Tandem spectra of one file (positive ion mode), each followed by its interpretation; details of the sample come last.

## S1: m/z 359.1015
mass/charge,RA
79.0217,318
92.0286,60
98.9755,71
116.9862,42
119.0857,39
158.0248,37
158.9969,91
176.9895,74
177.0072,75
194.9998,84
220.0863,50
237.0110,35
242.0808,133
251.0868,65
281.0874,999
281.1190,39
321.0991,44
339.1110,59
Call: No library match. Formula candidates: C13H19N4O6S+ (score 0.13, explains 70%).

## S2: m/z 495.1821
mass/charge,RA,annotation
255.1491,572,C16H19N2O+
375.5754,440,
495.1822,999,precursor
Call: Best ion formula, uncertain: C19H31N2O13+. This scan alone may not settle the call.
Ranked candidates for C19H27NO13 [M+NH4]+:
  Nc1ccc(OC2(CO)OC(CO)C(OC3OC(CO)C(O)C(O)C3O)C2O)c(C(=O)O)c1 (0.11)
  none of these (0.89)

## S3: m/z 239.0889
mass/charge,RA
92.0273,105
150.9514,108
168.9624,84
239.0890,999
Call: Ion formula C10H16NaO5+; adduct and structure open. This ion alone may not settle the call.

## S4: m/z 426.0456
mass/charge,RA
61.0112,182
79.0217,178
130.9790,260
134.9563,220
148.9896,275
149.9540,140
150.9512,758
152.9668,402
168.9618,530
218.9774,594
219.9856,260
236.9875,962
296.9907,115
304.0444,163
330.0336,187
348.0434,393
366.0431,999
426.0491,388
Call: Reads as inorganic or metal-containing ion.

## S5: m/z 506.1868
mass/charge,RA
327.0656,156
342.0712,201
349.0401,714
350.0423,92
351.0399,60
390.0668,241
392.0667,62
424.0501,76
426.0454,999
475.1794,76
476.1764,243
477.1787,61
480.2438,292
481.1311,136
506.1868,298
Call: Ion formula C21H32NO13+; adduct and structure open. This scan alone may not settle the call.

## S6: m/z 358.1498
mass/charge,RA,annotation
85.0287,551,C4H5O2+
92.0275,246,
133.0647,419,C9H9O+
161.0598,223,C10H9O2+
179.0705,999,C10H11O3+
Call: Likely formula C16H20O8 ([M+NH4]+, ion C16H24NO8+).

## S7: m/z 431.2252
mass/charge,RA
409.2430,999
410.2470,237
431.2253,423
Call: Ion formula C19H36NaO9+; adduct and structure open. This ion alone may not settle the call. Some main peaks are unassigned, so the spectrum may be mixed.

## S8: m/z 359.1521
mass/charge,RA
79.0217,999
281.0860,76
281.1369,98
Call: Best ion formula, uncertain: C16H24NO8+. The selected precursor is its M+1 isotope peak.

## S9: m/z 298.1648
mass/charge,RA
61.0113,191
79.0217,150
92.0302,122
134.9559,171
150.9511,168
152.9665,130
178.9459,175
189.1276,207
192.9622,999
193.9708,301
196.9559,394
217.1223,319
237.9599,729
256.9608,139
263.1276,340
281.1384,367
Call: Best ion formula, uncertain: C15H24NO5+. Some main peaks are unassigned, so the spectrum may be mixed.

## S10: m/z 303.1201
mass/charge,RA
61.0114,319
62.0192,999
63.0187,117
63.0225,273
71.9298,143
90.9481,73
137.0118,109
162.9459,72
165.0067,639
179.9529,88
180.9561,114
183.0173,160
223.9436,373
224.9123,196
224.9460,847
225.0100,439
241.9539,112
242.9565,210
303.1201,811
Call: Best ion formula, uncertain: C15H20NaO5+. This ion alone may not settle the call. Some main peaks are unassigned, so the spectrum may be mixed.

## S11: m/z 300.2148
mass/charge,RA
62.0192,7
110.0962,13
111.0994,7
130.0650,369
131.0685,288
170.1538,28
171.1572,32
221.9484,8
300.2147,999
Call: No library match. No confident formula. By mass alone: 170.1538 C10H20NO+.

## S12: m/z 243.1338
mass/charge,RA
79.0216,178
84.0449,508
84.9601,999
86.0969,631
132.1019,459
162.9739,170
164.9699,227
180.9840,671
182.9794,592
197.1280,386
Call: Best ion formula, uncertain: C11H19N2O4+. The call may need more than this one scan. Some main peaks are unassigned, so the spectrum may be mixed.

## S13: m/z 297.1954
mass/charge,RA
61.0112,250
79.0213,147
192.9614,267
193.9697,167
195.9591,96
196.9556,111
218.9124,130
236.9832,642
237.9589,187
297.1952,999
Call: Best ion formula, uncertain: C19H25N2O+. This scan alone may not settle the call. Some main peaks are unassigned, so the spectrum may be mixed.

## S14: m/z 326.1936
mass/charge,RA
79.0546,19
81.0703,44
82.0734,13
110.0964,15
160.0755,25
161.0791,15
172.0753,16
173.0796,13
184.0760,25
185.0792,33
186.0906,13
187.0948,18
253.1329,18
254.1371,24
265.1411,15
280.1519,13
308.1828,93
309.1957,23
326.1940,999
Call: Ion formula C20H25N2O2+; adduct and structure open. The selected precursor is its M+1 isotope peak.

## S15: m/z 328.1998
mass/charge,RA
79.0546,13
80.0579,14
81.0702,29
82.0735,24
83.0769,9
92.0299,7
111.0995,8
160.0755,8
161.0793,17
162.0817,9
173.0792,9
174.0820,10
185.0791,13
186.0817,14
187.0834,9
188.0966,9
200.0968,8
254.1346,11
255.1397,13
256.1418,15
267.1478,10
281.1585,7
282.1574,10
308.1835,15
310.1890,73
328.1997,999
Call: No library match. No confident formula. Mass differences fit H2O to 310.1890, C2H6O to 282.1574. By mass alone: 81.0702 C6H9+, 79.0546 C6H7+.

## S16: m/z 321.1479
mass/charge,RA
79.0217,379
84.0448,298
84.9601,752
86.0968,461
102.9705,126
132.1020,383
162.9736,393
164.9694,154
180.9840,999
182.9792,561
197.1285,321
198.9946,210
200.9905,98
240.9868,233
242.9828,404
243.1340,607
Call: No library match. No confident formula. By mass alone: 132.1020 C6H14NO2+, 86.0968 C5H12N+, 84.0448 C4H6NO+. Possible markers: 86.0968 (leucine or isoleucine immonium), 84.0448 (glutamate or glutamine fragment).
